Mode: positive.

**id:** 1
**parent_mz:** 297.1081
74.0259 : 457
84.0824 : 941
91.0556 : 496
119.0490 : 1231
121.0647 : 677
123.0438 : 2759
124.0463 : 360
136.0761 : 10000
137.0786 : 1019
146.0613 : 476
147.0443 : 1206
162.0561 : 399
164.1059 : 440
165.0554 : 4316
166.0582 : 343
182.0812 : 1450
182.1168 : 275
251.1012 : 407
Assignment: Tentatively NC(CC(=O)NC(Cc1ccc(O)cc1)C(=O)O)C(=O)O (C13H16N2O6, [M+H]+). Observed at 0.5 min.
Structure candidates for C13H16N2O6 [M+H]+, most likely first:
60% NC(CC(=O)NC(Cc1ccc(O)cc1)C(=O)O)C(=O)O
12% Aspartyltyrosine, NC(CC(=O)O)C(=O)NC(Cc1ccc(O)cc1)C(=O)O
3% NC(CC(=O)OC(=O)C(N)Cc1ccc(O)cc1)C(=O)O
25% something else
Fragment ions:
74.0259 C2H4NO2+
84.0824 C5H10N+
91.0556 C7H7+
119.0490 C8H7O+
121.0647 C8H9O+
123.0438 C7H7O2+
136.0761 C8H10NO+
146.0613 C9H8NO+
147.0443 C9H7O2+
164.1059 C10H14NO+
165.0554 C9H9O3+
182.0812 C9H12NO3+
251.1012 C12H15N2O4+ (CH2O2 lost)

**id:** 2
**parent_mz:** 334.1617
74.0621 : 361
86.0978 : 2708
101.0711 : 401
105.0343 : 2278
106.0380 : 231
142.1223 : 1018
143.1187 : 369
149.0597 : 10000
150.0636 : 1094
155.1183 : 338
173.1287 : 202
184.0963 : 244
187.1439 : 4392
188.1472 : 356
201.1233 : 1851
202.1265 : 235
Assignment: Ion C13H24N3O7+, likely [M+H]+ of C13H23N3O7; structure open. A better scan would help confirm this. Observed at 0.5 min.
Fragment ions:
86.0978 C5H12N+
101.0711 C4H9N2O+
105.0343 C7H5O+
142.1223 C8H16NO+
149.0597 C9H9O2+
187.1439 C9H19N2O2+
201.1233 C9H17N2O3+

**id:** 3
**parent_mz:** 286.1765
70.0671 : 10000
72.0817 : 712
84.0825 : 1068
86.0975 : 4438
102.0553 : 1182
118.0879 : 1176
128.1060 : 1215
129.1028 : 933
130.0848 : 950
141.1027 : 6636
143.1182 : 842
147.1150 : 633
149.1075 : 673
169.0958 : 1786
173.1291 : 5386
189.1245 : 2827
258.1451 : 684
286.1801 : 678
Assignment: Best ion formula, uncertain: C13H24N3O4+. Observed at 0.7 min.
Fragment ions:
70.0671 C4H8N+
72.0817 C4H10N+
84.0825 C5H10N+
86.0975 C5H12N+
102.0553 C4H8NO2+
118.0879 C5H12NO2+
128.1060 C7H14NO+
129.1028 C6H13N2O+
141.1027 C7H13N2O+
143.1182 C7H15N2O+
147.1150 C6H15N2O2+
149.1075 C9H13N2+
173.1291 C8H17N2O2+
189.1245 C8H17N2O3+ (C5H7NO lost)
258.1451 C11H20N3O4+ (C2H4 lost)
286.1801 precursor

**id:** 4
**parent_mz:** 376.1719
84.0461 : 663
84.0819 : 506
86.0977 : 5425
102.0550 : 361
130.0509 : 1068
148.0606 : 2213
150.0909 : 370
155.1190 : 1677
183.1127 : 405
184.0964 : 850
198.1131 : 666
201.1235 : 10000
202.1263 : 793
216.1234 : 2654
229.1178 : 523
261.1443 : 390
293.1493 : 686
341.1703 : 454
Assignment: [M+H]+ of C15H25N3O8; a weak lead is Asp-Leu-Glu, CC(C)CC(NC(=O)C(N)CC(=O)O)C(=O)NC(CCC(=O)O)C(=O)O or something close to it. Observed at 0.7 min.
Structure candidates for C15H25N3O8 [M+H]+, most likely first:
11% Asp-Ile-Glu, CCC(C)C(NC(=O)C(N)CC(=O)O)C(=O)NC(CCC(=O)O)C(=O)O
9% Asp-Leu-Glu, CC(C)CC(NC(=O)C(N)CC(=O)O)C(=O)NC(CCC(=O)O)C(=O)O
4% CC(C)CC(NC(=O)CC(N)C(=O)O)C(=O)NC(CCC(=O)O)C(=O)O (in silico)
76% something else
Fragment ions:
84.0461 C4H6NO+
84.0819 C5H10N+
86.0977 C5H12N+
130.0509 C5H8NO3+
148.0606 C5H10NO4+
155.1190 C8H15N2O+
183.1127 C9H15N2O2+
184.0964 C9H14NO3+
198.1131 C10H16NO3+
201.1235 C9H17N2O3+
216.1234 C10H18NO4+
229.1178 C10H17N2O4+

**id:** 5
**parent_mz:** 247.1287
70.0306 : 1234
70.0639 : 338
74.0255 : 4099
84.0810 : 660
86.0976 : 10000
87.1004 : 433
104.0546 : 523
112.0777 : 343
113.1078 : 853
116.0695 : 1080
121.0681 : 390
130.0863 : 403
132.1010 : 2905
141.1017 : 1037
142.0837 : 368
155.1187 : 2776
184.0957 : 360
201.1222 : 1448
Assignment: Ion C10H19N2O5+, likely [M+H]+ of C10H18N2O5; structure open. A better scan would help confirm this. Observed at 0.7 min.
Structure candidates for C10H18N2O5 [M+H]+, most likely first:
38% beta-Aspartylleucine, CC(C)CC(NC(=O)CC(N)C(=O)O)C(=O)O
3% Asp-Ile, CCC(C)C(NC(=O)C(N)CC(=O)O)C(=O)O
59% something else
Fragment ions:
70.0306 C3H4NO+
74.0255 C2H4NO2+
84.0810 C5H10N+
86.0976 C5H12N+
113.1078 C6H13N2+
116.0695 C5H10NO2+
130.0863 C6H12NO2+
132.1010 C6H14NO2+
141.1017 C7H13N2O+
155.1187 C8H15N2O+ (C2H4O4 lost)
201.1222 C9H17N2O3+ (CH2O2 lost)

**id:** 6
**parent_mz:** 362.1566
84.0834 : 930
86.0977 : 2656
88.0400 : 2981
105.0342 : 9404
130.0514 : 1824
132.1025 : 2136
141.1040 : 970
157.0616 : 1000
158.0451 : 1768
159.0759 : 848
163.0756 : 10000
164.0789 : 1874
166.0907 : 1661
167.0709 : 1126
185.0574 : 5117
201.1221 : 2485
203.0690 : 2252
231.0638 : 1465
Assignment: Best ion formula, uncertain: C14H24N3O8+. Observed at 0.8 min.
Structure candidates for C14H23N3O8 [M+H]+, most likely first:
15% Asp-Asp-Ile, CCC(C)C(NC(=O)C(CC(=O)O)NC(=O)C(N)CC(=O)O)C(=O)O
13% Asp-Asp-Leu, CC(C)CC(NC(=O)C(CC(=O)O)NC(=O)C(N)CC(=O)O)C(=O)O
72% something else
Fragment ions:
86.0977 C5H12N+
88.0400 C3H6NO2+
105.0342 C7H5O+
130.0514 C5H8NO3+
132.1025 C6H14NO2+
141.1040 C7H13N2O+
157.0616 C6H9N2O3+
158.0451 C6H8NO4+
159.0759 C6H11N2O3+
163.0756 C10H11O2+
167.0709 C9H11O3+
185.0574 C7H9N2O4+
201.1221 C9H17N2O3+

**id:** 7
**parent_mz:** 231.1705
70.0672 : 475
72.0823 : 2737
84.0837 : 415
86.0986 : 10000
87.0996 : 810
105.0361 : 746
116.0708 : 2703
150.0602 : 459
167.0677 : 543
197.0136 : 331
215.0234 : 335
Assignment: [M+H]+ of C11H22N2O3; a weak lead is H-Ile-Val-OH, CCC(C)C(N)C(=O)NC(C(=O)O)C(C)C or something close to it. Class: Carboxylic acids and derivatives. Observed at 0.9 min.
Structure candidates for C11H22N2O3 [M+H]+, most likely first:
11% H-Ile-Val-OH, CCC(C)C(N)C(=O)NC(C(=O)O)C(C)C
9% Leucylvaline, CC(C)CC(N)C(=O)NC(C(=O)O)C(C)C
80% something else
Fragment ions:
70.0672 C4H8N+
72.0823 C4H10N+
86.0986 C5H12N+
116.0708 C5H10NO2+

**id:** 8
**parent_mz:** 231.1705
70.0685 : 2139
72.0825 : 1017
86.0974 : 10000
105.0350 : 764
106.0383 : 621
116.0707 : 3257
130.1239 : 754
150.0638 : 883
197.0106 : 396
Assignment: [M+H]+ of C11H22N2O3; a weak lead is H-Ile-Val-OH, CCC(C)C(N)C(=O)NC(C(=O)O)C(C)C or something close to it. A better scan would help confirm this. Observed at 1.0 min.
Structure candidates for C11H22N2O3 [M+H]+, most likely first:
10% H-Ile-Val-OH, CCC(C)C(N)C(=O)NC(C(=O)O)C(C)C
8% Leucylvaline, CC(C)CC(N)C(=O)NC(C(=O)O)C(C)C
82% something else
Fragment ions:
72.0825 C4H10N+
86.0974 C5H12N+
105.0350 C7H5O+
116.0707 C5H10NO2+
130.1239 C7H16NO+

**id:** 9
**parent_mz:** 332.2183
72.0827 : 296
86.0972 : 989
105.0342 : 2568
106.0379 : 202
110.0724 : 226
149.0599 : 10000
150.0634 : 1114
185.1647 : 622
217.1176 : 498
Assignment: Ion C15H30N3O5+, likely [M+H]+ of C15H29N3O5; structure open. A better scan would help confirm this. Observed at 1.0 min.
Fragment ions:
86.0972 C5H12N+
105.0342 C7H5O+
149.0599 C9H9O2+
185.1647 C10H21N2O+
217.1176 C9H17N2O4+

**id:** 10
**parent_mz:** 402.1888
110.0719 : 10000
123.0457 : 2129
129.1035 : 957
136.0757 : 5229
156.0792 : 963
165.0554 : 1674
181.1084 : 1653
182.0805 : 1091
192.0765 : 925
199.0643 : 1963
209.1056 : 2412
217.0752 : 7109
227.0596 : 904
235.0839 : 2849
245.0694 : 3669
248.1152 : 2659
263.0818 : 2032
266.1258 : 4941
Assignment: Candidate ion formulas, none certain: C17H28N3O8+ 0.10. Observed at 1.0 min.

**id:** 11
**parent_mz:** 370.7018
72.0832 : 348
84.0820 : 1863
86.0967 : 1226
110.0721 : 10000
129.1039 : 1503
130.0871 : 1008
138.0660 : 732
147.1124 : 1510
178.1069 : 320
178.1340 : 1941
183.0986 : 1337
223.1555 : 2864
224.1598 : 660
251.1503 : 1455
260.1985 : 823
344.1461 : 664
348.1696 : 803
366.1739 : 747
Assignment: Small ions: 86.0967 C5H12N+, 84.0820 C5H10N+. Often a marker: 84.0820 (lysine or pipecolate immonium); isomers are possible. Observed at 1.0 min.

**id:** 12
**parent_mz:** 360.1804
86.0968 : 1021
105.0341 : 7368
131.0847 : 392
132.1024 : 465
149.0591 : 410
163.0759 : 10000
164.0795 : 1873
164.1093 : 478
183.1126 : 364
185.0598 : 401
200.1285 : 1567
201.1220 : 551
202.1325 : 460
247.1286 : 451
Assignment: Tentatively Di(propylene glycol) dibenzoate, CC(COCC(C)OC(=O)c1ccccc1)OC(=O)c1ccccc1 (C20H22O5, [M+NH4]+). Observed at 1.1 min.
Structure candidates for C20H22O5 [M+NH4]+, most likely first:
61% Di(propylene glycol) dibenzoate, CC(COCC(C)OC(=O)c1ccccc1)OC(=O)c1ccccc1
14% 2-(2-benzoyloxypropoxy)propyl benzoate, CC(COC(=O)c1ccccc1)OCC(C)OC(=O)c1ccccc1
6% 2-(1-benzoyloxypropan-2-yloxy)propyl benzoate, CC(COC(=O)c1ccccc1)OC(C)COC(=O)c1ccccc1
4% 3-(3-benzoyloxypropoxy)propyl benzoate, O=C(OCCCOCCCOC(=O)c1ccccc1)c1ccccc1
15% something else
Fragment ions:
105.0341 C7H5O+
149.0591 C9H9O2+
163.0759 C10H11O2+
164.1093 C10H14NO+
185.0598 C12H9O2+
200.1285 C10H18NO3+

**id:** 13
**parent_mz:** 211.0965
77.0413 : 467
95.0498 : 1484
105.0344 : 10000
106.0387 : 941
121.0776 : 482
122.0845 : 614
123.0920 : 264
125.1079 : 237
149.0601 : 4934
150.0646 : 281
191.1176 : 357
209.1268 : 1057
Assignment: [M+H]+ of C11H14O4, probably 2-(2-Hydroxyethoxy)ethyl benzoate, O=C(OCCOCCO)c1ccccc1. Observed at 1.1 min.
Structure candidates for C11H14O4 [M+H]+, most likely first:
74% 2-(2-Hydroxyethoxy)ethyl benzoate, O=C(OCCOCCO)c1ccccc1
26% something else
Fragment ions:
95.0498 C6H7O+
105.0344 C7H5O+ benzoyl
149.0601 C9H9O2+ (C2H6O2 lost)

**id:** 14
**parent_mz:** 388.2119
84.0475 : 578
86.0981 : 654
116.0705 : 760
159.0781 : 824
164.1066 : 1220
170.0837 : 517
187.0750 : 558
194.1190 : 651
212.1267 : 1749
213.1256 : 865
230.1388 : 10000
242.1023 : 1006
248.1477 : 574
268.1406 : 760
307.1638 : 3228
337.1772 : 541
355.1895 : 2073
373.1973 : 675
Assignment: Small ions: 116.0705 C5H10NO2+, 86.0981 C5H12N+. Observed at 1.3 min.

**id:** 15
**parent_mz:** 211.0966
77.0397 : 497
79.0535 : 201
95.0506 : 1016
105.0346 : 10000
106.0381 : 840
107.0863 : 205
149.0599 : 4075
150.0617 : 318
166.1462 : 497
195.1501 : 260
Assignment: [M+H]+ of C11H14O4, probably 2-(2-Hydroxyethoxy)ethyl benzoate, O=C(OCCOCCO)c1ccccc1. Observed at 1.3 min.
Structure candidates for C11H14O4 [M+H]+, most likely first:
74% 2-(2-Hydroxyethoxy)ethyl benzoate, O=C(OCCOCCO)c1ccccc1
26% something else
Fragment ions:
77.0397 C6H5+ phenyl
95.0506 C6H7O+
105.0346 C7H5O+ benzoyl
149.0599 C9H9O2+ (C2H6O2 lost)

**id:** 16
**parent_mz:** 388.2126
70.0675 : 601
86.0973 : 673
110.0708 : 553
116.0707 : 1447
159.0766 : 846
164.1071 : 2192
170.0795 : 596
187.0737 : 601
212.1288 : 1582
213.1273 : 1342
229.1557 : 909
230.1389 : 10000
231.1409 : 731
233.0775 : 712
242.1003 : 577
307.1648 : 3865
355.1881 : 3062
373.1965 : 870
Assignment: Small ions: 116.0707 C5H10NO2+, 86.0973 C5H12N+. Observed at 1.4 min.

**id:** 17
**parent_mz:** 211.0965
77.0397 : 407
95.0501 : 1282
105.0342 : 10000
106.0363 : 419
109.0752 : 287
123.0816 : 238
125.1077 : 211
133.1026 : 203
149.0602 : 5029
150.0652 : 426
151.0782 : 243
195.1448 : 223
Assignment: [M+H]+ of C11H14O4, probably 2-(2-Hydroxyethoxy)ethyl benzoate, O=C(OCCOCCO)c1ccccc1. Class: Benzene and substituted derivatives. Observed at 1.4 min.
Structure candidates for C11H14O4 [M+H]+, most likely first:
74% 2-(2-Hydroxyethoxy)ethyl benzoate, O=C(OCCOCCO)c1ccccc1
26% something else
Fragment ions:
77.0397 C6H5+ phenyl
95.0501 C6H7O+
105.0342 C7H5O+ benzoyl
149.0602 C9H9O2+ (C2H6O2 lost)

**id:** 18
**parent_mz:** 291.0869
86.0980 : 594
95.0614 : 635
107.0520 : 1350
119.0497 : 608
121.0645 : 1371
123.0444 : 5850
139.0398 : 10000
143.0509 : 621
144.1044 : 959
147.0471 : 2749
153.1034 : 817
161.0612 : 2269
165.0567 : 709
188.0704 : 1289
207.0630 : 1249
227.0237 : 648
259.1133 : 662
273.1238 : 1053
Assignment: [M+H]+ of C15H14O6, probably epicatechin, Oc1cc(O)c2c(c1)OC(c1ccc(O)c(O)c1)C(O)C2. Observed at 1.5 min.
Structure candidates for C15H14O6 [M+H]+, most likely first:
80% epicatechin, Oc1cc(O)c2c(c1)OC(c1ccc(O)c(O)c1)C(O)C2
20% something else
Fragment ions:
119.0497 C8H7O+
121.0645 C8H9O+
123.0444 C7H7O2+
139.0398 C7H7O3+
143.0509 C10H7O+
161.0612 C10H9O2+
165.0567 C9H9O3+

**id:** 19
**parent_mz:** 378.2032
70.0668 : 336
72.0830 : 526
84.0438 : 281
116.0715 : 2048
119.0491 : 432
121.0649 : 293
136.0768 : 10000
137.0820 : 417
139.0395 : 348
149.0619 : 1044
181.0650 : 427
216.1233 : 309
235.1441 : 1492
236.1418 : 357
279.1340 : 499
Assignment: Likely Tyr-Val-Pro, CC(C)C(NC(=O)C(N)Cc1ccc(O)cc1)C(=O)N1CCCC1C(=O)O or a close isomer (C19H27N3O5, [M+H]+). Observed at 1.6 min.
Structure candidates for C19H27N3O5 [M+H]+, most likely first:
77% Tyr-Val-Pro, CC(C)C(NC(=O)C(N)Cc1ccc(O)cc1)C(=O)N1CCCC1C(=O)O
23% something else
Fragment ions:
72.0830 C4H10N+
116.0715 C5H10NO2+
119.0491 C8H7O+
136.0768 C8H10NO+
149.0619 C9H9O2+
181.0650 C13H9O+
235.1441 C13H19N2O2+
279.1340 C14H19N2O4+ (C5H9NO lost)

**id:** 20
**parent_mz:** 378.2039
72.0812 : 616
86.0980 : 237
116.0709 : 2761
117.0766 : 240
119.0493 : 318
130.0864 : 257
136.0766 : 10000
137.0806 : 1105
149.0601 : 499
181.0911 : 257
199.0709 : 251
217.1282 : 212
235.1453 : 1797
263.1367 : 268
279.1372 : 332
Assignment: Likely Tyr-Val-Pro, CC(C)C(NC(=O)C(N)Cc1ccc(O)cc1)C(=O)N1CCCC1C(=O)O or a close isomer (C19H27N3O5, [M+H]+). Observed at 1.6 min.
Structure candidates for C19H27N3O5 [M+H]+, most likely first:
78% Tyr-Val-Pro, CC(C)C(NC(=O)C(N)Cc1ccc(O)cc1)C(=O)N1CCCC1C(=O)O
22% something else
Fragment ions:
72.0812 C4H10N+
116.0709 C5H10NO2+
136.0766 C8H10NO+
149.0601 C9H9O2+
235.1453 C13H19N2O2+

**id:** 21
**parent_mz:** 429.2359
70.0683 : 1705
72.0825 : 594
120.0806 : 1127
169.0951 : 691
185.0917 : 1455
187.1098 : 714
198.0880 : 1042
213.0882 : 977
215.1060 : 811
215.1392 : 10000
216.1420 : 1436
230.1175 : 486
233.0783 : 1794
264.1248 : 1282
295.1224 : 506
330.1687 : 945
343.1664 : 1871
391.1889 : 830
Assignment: Ion C19H33N4O7+, likely [M+H]+ of C19H32N4O7; structure open. Class: Polypeptides. A better scan would help confirm this. Observed at 1.6 min.
Structure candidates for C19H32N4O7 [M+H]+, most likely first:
13% CC(C)C(N)C(=O)NC(CC(=O)O)C(=O)N1CCCC1C(=O)NC(C(=O)O)C(C)C (in silico)
87% something else
Fragment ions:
72.0825 C4H10N+
120.0806 C8H10N+
185.0917 C8H13N2O3+
187.1098 C8H15N2O3+
198.0880 C8H12N3O3+
213.0882 C9H13N2O4+
215.1392 C10H19N2O3+
230.1175 C14H16NO2+
233.0783 C8H13N2O6+
264.1248 C14H18NO4+
330.1687 C14H24N3O6+ (C5H9NO lost)

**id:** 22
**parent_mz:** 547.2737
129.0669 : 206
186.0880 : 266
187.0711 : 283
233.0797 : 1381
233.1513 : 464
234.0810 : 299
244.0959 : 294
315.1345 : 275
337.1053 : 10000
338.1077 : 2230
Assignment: Candidate ion formulas, none certain: C20H44N4O11P+ 0.11. Observed at 1.8 min.

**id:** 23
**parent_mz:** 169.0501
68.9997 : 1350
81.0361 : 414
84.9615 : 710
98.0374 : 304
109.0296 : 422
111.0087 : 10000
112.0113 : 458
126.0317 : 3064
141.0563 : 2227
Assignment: Tentatively 2,6-Dimethoxyquinone, COC1=CC(=O)C=C(OC)C1=O (C8H8O4, [M+H]+). Observed at 1.8 min.
Structure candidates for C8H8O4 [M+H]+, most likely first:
60% 2,6-Dimethoxyquinone, COC1=CC(=O)C=C(OC)C1=O
14% 2,5-Dimethoxy-1,4-benzoquinone, COC1=CC(=O)C(OC)=CC1=O
5% 4,5-dimethoxycyclohexa-3,5-diene-1,2-dione, COC1=CC(=O)C(=O)C=C1OC
4% 3,5-dimethoxycyclohexa-3,5-diene-1,2-dione, COC1=CC(=O)C(=O)C(OC)=C1
17% something else
Fragment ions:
109.0296 C6H5O2+ (C2H4O2 lost)
111.0087 C5H3O3+ (C3H6O lost)
141.0563 C7H9O3+ (CO lost)

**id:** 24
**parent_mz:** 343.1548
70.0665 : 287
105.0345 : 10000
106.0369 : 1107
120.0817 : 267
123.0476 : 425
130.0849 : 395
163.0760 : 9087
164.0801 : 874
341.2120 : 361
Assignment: Tentatively Di(propylene glycol) dibenzoate, CC(COCC(C)OC(=O)c1ccccc1)OC(=O)c1ccccc1 (C20H22O5, [M+H]+). Observed at 1.9 min.
Structure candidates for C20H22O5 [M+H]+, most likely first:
60% Di(propylene glycol) dibenzoate, CC(COCC(C)OC(=O)c1ccccc1)OC(=O)c1ccccc1
11% 2-(2-benzoyloxypropoxy)propyl benzoate, CC(COC(=O)c1ccccc1)OCC(C)OC(=O)c1ccccc1
10% 3-(3-benzoyloxypropoxy)propyl benzoate, O=C(OCCCOCCCOC(=O)c1ccccc1)c1ccccc1
9% 2-(1-benzoyloxypropan-2-yloxy)propyl benzoate, CC(COC(=O)c1ccccc1)OC(C)COC(=O)c1ccccc1
10% something else
Fragment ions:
105.0345 C7H5O+
163.0760 C10H11O2+

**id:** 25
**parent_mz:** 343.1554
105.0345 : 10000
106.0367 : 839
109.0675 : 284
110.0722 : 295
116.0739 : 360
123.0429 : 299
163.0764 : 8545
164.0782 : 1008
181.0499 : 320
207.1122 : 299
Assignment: Tentatively Di(propylene glycol) dibenzoate, CC(COCC(C)OC(=O)c1ccccc1)OC(=O)c1ccccc1 (C20H22O5, [M+H]+). Class: Benzene and substituted derivatives. Observed at 1.9 min.
Structure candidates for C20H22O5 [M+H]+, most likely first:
60% Di(propylene glycol) dibenzoate, CC(COCC(C)OC(=O)c1ccccc1)OC(=O)c1ccccc1
11% 2-(2-benzoyloxypropoxy)propyl benzoate, CC(COC(=O)c1ccccc1)OCC(C)OC(=O)c1ccccc1
10% 3-(3-benzoyloxypropoxy)propyl benzoate, O=C(OCCCOCCCOC(=O)c1ccccc1)c1ccccc1
9% 2-(1-benzoyloxypropan-2-yloxy)propyl benzoate, CC(COC(=O)c1ccccc1)OC(C)COC(=O)c1ccccc1
10% something else
Fragment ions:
105.0345 C7H5O+
163.0764 C10H11O2+

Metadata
Sample origin: Homo sapiens
Mass spectrometer: maXis
Study design: Untargeted metabolomics of late preterm infants sampled at three body sites: skin, oral cavity and stool. The design compares the metabolite profiles of the body sites, with solvent and swab blanks and standard mixes as controls.
Preparation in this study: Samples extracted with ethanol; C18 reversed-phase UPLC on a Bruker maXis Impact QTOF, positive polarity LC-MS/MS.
Method: C18 RP-UPLC maXis Impact positive mode
Material: feces
Clinical group: healthy late preterm infant
Accession: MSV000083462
